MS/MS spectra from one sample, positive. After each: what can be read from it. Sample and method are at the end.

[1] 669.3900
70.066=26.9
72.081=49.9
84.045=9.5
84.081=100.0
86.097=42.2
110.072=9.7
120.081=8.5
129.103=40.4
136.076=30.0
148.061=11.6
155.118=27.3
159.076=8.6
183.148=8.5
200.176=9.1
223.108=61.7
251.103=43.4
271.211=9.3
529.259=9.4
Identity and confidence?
By mass alone: 159.076 C6H11N2O3+, 155.118 C8H15N2O+, 136.076 C8H10NO+, 120.081 C8H10N+, 110.072 C5H8N3+, 86.097 C5H12N+, 84.081 C5H10N+, 84.045 C4H6NO+, 72.081 C4H10N+, 70.066 C4H8N+. Often a marker: 136.076 (tyrosine immonium), 86.097 (leucine or isoleucine immonium), 84.081 (lysine or pipecolate immonium); isomers are possible. Retention 1.2 min.

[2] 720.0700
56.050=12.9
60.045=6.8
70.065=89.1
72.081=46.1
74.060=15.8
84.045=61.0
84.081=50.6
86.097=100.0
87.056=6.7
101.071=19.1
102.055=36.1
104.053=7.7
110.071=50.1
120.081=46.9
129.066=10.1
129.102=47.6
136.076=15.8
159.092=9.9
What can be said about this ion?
By mass alone: 159.092 C10H11N2+, 136.076 C8H10NO+, 129.066 C5H9N2O2+, 120.081 C8H10N+, 110.071 C5H8N3+, 102.055 C4H8NO2+, 101.071 C4H9N2O+, 87.056 C3H7N2O+, 86.097 C5H12N+, 84.081 C5H10N+, 84.045 C4H6NO+, 74.060 C3H8NO+, 72.081 C4H10N+, 70.065 C4H8N+, 60.045 C2H6NO+, 56.050 C3H6N+. Often a marker: 136.076 (tyrosine immonium), 120.081 (phenylalanine immonium), 110.071 (histidine immonium); isomers are possible. Retention 4.1 min.

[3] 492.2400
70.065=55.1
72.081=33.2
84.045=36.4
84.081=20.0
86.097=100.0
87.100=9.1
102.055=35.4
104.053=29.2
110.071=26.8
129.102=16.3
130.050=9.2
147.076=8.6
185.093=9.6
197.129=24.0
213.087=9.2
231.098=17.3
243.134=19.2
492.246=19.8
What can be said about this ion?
By mass alone: 147.076 C5H11N2O3+, 130.050 C5H8NO3+, 110.071 C5H8N3+, 102.055 C4H8NO2+, 86.097 C5H12N+, 84.081 C5H10N+, 84.045 C4H6NO+, 72.081 C4H10N+, 70.065 C4H8N+. Often a marker: 110.071 (histidine immonium), 86.097 (leucine or isoleucine immonium), 84.081 (lysine or pipecolate immonium); isomers are possible. Retention 1.4 min.

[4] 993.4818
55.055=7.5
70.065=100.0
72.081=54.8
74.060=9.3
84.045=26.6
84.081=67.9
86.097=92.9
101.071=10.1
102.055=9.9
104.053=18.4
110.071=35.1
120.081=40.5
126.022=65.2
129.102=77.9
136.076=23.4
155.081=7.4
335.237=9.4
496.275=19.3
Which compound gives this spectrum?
By mass alone: 136.076 C8H10NO+, 120.081 C8H10N+, 110.071 C5H8N3+, 102.055 C4H8NO2+, 101.071 C4H9N2O+, 86.097 C5H12N+, 84.081 C5H10N+, 84.045 C4H6NO+, 74.060 C3H8NO+, 72.081 C4H10N+, 70.065 C4H8N+, 55.055 C4H7+. Often a marker: 136.076 (tyrosine immonium), 120.081 (phenylalanine immonium), 110.071 (histidine immonium); isomers are possible. Retention 4.0 min.

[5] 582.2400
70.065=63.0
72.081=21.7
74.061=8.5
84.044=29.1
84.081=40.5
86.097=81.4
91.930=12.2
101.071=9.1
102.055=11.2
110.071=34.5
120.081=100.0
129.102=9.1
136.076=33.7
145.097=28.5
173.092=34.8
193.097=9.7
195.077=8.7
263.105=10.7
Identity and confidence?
By mass alone: 173.092 C7H13N2O3+, 145.097 C6H13N2O2+, 136.076 C8H10NO+, 120.081 C8H10N+, 110.071 C5H8N3+, 102.055 C4H8NO2+, 101.071 C4H9N2O+, 86.097 C5H12N+, 84.081 C5H10N+, 84.044 C4H6NO+, 74.061 C3H8NO+, 72.081 C4H10N+, 70.065 C4H8N+. Often a marker: 136.076 (tyrosine immonium), 120.081 (phenylalanine immonium), 110.071 (histidine immonium); isomers are possible. Retention 1.8 min.

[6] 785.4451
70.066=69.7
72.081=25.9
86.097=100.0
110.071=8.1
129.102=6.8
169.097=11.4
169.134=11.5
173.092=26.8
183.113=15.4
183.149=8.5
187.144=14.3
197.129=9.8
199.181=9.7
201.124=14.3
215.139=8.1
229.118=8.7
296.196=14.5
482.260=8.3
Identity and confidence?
By mass alone: 173.092 C7H13N2O3+, 169.134 C9H17N2O+, 169.097 C8H13N2O2+, 110.071 C5H8N3+, 86.097 C5H12N+, 72.081 C4H10N+, 70.066 C4H8N+. Often a marker: 86.097 (leucine or isoleucine immonium), 70.066 (proline immonium); isomers are possible. Retention 2.9 min.

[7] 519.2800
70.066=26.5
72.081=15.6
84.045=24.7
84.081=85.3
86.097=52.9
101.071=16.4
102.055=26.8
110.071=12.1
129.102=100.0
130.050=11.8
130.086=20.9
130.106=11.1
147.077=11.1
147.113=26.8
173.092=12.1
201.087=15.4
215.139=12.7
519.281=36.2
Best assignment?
By mass alone: 173.092 C7H13N2O3+, 147.113 C6H15N2O2+, 147.077 C5H11N2O3+, 130.086 C6H12NO2+, 130.050 C5H8NO3+, 110.071 C5H8N3+, 102.055 C4H8NO2+, 101.071 C4H9N2O+, 86.097 C5H12N+, 84.081 C5H10N+, 84.045 C4H6NO+, 72.081 C4H10N+, 70.066 C4H8N+. Often a marker: 86.097 (leucine or isoleucine immonium), 84.081 (lysine or pipecolate immonium), 84.045 (glutamate or glutamine fragment); isomers are possible. Retention 0.3 min.

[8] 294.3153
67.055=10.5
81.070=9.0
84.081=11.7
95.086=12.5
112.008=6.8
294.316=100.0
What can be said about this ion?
Ion C20H40N+, likely [M+H]+ of C20H39N; structure open. Retention 7.0 min.
Peak formulas, by exact mass: 67.055 C5H7+ | 81.070 C6H9+ | 84.081 C5H10N+ | 95.086 C7H11+ | 294.316 C20H40N+ (precursor)

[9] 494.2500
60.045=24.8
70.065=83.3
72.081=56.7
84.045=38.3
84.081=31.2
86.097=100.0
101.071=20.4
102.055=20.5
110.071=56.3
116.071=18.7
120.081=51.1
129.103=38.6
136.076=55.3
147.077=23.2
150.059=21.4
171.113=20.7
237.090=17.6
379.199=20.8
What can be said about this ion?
By mass alone: 147.077 C5H11N2O3+, 136.076 C8H10NO+, 120.081 C8H10N+, 116.071 C5H10NO2+, 110.071 C5H8N3+, 102.055 C4H8NO2+, 101.071 C4H9N2O+, 86.097 C5H12N+, 84.081 C5H10N+, 84.045 C4H6NO+, 72.081 C4H10N+, 70.065 C4H8N+, 60.045 C2H6NO+. Often a marker: 136.076 (tyrosine immonium), 120.081 (phenylalanine immonium), 110.071 (histidine immonium); isomers are possible. Candidate ion formulas, none certain: C24H36N3O8+ (92% of fragment height); C25H40N3O3S2+ (100% of fragment height). Retention 1.2 min.

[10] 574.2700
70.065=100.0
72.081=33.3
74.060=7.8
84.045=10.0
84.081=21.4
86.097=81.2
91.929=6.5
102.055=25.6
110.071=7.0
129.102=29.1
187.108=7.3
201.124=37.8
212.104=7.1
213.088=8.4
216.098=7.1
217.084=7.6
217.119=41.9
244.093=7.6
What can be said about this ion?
Ion C24H40N5O11+, likely [M+H]+ of C24H39N5O11; structure open. Likely class: Polypeptides. Retention 1.5 min.
Peak formulas, by exact mass: 70.065 C4H8N+ | 72.081 C4H10N+ | 74.060 C3H8NO+ | 84.045 C4H6NO+ | 84.081 C5H10N+ | 86.097 C5H12N+ | 102.055 C4H8NO2+ | 110.071 C5H8N3+ | 187.108 C8H15N2O3+ | 201.124 C9H17N2O3+ | 212.104 C9H14N3O3+ | 213.088 C9H13N2O4+ | 216.098 C8H14N3O4+ | 217.119 C9H17N2O4+ | 244.093 C9H14N3O5+

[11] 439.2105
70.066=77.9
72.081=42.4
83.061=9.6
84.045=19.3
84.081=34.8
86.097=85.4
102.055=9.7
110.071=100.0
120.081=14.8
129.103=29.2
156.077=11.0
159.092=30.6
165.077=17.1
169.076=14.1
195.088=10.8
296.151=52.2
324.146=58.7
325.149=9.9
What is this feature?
[M+H]+ of C22H26N6O4; probably NC(Cc1cnc[nH]1)C(=O)NC(Cc1c[nH]c2ccccc12)C(=O)N1CCCC1C(=O)O or a near isomer. Retention 2.0 min.
Possible structures for C22H26N6O4 [M+H]+ (probability): NC(Cc1cnc[nH]1)C(=O)NC(Cc1c[nH]c2ccccc12)C(=O)N1CCCC1C(=O)O 75% | NC(Cc1c[nH]c2ccccc12)C(=O)NC(Cc1cnc[nH]1)C(=O)N1CCCC1C(=O)O 5% | other 20%
Peak formulas, by exact mass: 70.066 C4H8N+ | 72.081 C4H10N+ | 83.061 C4H7N2+ | 84.045 C4H6NO+ | 84.081 C5H10N+ | 86.097 C5H12N+ | 102.055 C4H8NO2+ | 110.071 C5H8N3+ | 120.081 C8H10N+ | 156.077 C6H10N3O2+ | 159.092 C10H11N2+ | 165.077 C7H9N4O+ | 169.076 C11H9N2+ | 195.088 C8H11N4O2+ | 296.151 C16H18N5O+ | 324.146 C17H18N5O2+

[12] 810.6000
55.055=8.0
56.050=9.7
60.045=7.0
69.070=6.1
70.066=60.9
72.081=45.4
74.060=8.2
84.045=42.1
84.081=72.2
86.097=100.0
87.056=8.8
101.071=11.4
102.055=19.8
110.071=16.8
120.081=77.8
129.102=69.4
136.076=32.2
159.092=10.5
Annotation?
By mass alone: 159.092 C10H11N2+, 136.076 C8H10NO+, 120.081 C8H10N+, 110.071 C5H8N3+, 102.055 C4H8NO2+, 101.071 C4H9N2O+, 87.056 C3H7N2O+, 86.097 C5H12N+, 84.081 C5H10N+, 84.045 C4H6NO+, 74.060 C3H8NO+, 72.081 C4H10N+, 70.066 C4H8N+, 69.070 C5H9+, 60.045 C2H6NO+, 56.050 C3H6N+, 55.055 C4H7+. Often a marker: 136.076 (tyrosine immonium), 120.081 (phenylalanine immonium), 110.071 (histidine immonium); isomers are possible. Retention 4.9 min.

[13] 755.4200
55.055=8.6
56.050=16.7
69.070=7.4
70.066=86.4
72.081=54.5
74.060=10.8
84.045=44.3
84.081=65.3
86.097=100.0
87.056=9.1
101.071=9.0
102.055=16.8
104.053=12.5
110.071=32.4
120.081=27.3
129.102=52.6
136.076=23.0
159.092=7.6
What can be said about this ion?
By mass alone: 159.092 C10H11N2+, 136.076 C8H10NO+, 120.081 C8H10N+, 110.071 C5H8N3+, 102.055 C4H8NO2+, 101.071 C4H9N2O+, 87.056 C3H7N2O+, 86.097 C5H12N+, 84.081 C5H10N+, 84.045 C4H6NO+, 74.060 C3H8NO+, 72.081 C4H10N+, 70.066 C4H8N+, 69.070 C5H9+, 56.050 C3H6N+, 55.055 C4H7+. Often a marker: 136.076 (tyrosine immonium), 120.081 (phenylalanine immonium), 110.071 (histidine immonium); isomers are possible. Retention 4.5 min.

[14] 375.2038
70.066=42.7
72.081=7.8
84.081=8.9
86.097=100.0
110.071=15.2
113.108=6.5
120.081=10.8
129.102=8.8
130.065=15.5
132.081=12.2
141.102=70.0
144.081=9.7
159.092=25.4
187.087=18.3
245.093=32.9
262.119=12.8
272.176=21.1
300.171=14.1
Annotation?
[M+H]+ of C19H26N4O4; a weak lead is CCC(C)C(N)C(=O)NC(Cc1c[nH]c2ccccc12)C(=O)NCC(=O)O or something close to it. Retention 2.6 min.
Possible structures for C19H26N4O4 [M+H]+ (probability): CC(C)CC(N)C(=O)NC(Cc1c[nH]c2ccccc12)C(=O)NCC(=O)O 30% | CCC(C)C(N)C(=O)NC(Cc1c[nH]c2ccccc12)C(=O)NCC(=O)O 8% | other 62%
Peak formulas, by exact mass: 70.066 C4H8N+ | 72.081 C4H10N+ | 84.081 C5H10N+ | 86.097 C5H12N+ | 110.071 C5H8N3+ | 113.108 C6H13N2+ | 120.081 C8H10N+ | 130.065 C9H8N+ | 132.081 C9H10N+ | 141.102 C7H13N2O+ | 144.081 C10H10N+ | 159.092 C10H11N2+ | 187.087 C11H11N2O+ | 245.093 C13H13N2O3+ | 262.119 C13H16N3O3+ | 272.176 C16H22N3O+ | 300.171 C17H22N3O2+ (C2H5NO2 lost)

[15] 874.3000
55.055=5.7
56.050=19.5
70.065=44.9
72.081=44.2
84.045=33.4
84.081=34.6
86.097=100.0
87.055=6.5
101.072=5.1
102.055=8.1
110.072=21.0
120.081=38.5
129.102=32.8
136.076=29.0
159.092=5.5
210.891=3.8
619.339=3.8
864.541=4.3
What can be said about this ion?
By mass alone: 159.092 C10H11N2+, 136.076 C8H10NO+, 120.081 C8H10N+, 110.072 C5H8N3+, 102.055 C4H8NO2+, 101.072 C4H9N2O+, 87.055 C3H7N2O+, 86.097 C5H12N+, 84.081 C5H10N+, 84.045 C4H6NO+, 72.081 C4H10N+, 70.065 C4H8N+, 56.050 C3H6N+, 55.055 C4H7+. Often a marker: 136.076 (tyrosine immonium), 120.081 (phenylalanine immonium), 110.072 (histidine immonium); isomers are possible. Retention 5.5 min.

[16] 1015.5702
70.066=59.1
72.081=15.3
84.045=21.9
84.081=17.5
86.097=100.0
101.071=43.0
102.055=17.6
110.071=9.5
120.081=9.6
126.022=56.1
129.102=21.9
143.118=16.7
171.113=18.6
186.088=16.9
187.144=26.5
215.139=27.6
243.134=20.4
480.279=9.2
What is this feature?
By mass alone: 171.113 C8H15N2O2+, 143.118 C7H15N2O+, 120.081 C8H10N+, 110.071 C5H8N3+, 102.055 C4H8NO2+, 101.071 C4H9N2O+, 86.097 C5H12N+, 84.081 C5H10N+, 84.045 C4H6NO+, 72.081 C4H10N+, 70.066 C4H8N+. Often a marker: 86.097 (leucine or isoleucine immonium), 84.081 (lysine or pipecolate immonium), 84.045 (glutamate or glutamine fragment); isomers are possible. Retention 3.8 min.

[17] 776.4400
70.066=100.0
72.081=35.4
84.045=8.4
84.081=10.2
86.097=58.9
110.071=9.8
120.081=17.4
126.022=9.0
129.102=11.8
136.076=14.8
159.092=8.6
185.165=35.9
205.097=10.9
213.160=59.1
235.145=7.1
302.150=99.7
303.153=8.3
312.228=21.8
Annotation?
By mass alone: 159.092 C10H11N2+, 136.076 C8H10NO+, 120.081 C8H10N+, 110.071 C5H8N3+, 86.097 C5H12N+, 84.081 C5H10N+, 84.045 C4H6NO+, 72.081 C4H10N+, 70.066 C4H8N+. Often a marker: 120.081 (phenylalanine immonium), 86.097 (leucine or isoleucine immonium), 70.066 (proline immonium); isomers are possible. Retention 3.8 min.

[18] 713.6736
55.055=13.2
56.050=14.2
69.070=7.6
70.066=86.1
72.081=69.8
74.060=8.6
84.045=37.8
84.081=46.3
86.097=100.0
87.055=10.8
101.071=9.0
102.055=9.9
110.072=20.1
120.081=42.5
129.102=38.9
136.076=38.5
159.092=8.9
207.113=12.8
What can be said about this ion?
By mass alone: 159.092 C10H11N2+, 136.076 C8H10NO+, 120.081 C8H10N+, 110.072 C5H8N3+, 102.055 C4H8NO2+, 101.071 C4H9N2O+, 87.055 C3H7N2O+, 86.097 C5H12N+, 84.081 C5H10N+, 84.045 C4H6NO+, 74.060 C3H8NO+, 72.081 C4H10N+, 70.066 C4H8N+, 69.070 C5H9+, 56.050 C3H6N+, 55.055 C4H7+. Often a marker: 136.076 (tyrosine immonium), 120.081 (phenylalanine immonium), 110.072 (histidine immonium); isomers are possible. Retention 4.7 min.

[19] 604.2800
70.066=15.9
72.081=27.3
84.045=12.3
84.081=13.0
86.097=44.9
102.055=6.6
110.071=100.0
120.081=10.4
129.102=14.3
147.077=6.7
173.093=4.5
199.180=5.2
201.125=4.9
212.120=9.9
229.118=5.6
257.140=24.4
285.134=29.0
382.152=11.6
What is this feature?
By mass alone: 147.077 C5H11N2O3+, 120.081 C8H10N+, 110.071 C5H8N3+, 102.055 C4H8NO2+, 86.097 C5H12N+, 84.081 C5H10N+, 84.045 C4H6NO+, 72.081 C4H10N+, 70.066 C4H8N+. Often a marker: 110.071 (histidine immonium), 86.097 (leucine or isoleucine immonium), 70.066 (proline immonium); isomers are possible. Retention 1.4 min.

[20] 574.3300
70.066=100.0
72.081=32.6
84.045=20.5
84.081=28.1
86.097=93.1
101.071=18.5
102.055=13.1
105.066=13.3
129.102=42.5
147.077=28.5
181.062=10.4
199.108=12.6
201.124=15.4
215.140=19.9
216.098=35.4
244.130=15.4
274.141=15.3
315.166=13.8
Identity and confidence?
By mass alone: 147.077 C5H11N2O3+, 105.066 C3H9N2O2+, 102.055 C4H8NO2+, 101.071 C4H9N2O+, 86.097 C5H12N+, 84.081 C5H10N+, 84.045 C4H6NO+, 72.081 C4H10N+, 70.066 C4H8N+. Often a marker: 86.097 (leucine or isoleucine immonium), 84.081 (lysine or pipecolate immonium), 84.045 (glutamate or glutamine fragment); isomers are possible. Retention 1.0 min.

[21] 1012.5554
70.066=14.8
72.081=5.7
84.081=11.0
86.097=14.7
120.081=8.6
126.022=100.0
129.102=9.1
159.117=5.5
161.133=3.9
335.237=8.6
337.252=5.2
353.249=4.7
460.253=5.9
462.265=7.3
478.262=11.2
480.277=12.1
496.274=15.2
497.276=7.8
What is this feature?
By mass alone: 159.117 C12H15+, 120.081 C8H10N+, 86.097 C5H12N+, 84.081 C5H10N+, 72.081 C4H10N+, 70.066 C4H8N+. Retention 3.9 min.

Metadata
Sample origin: Mus musculus
Instrument: Q Exactive
Preparation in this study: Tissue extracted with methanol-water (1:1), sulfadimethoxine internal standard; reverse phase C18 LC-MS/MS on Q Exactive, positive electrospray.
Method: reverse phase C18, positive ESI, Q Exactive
Extract: methanol-water (1:1)
Dataset: ABX 3D Mouse Plates 1-16
Accession: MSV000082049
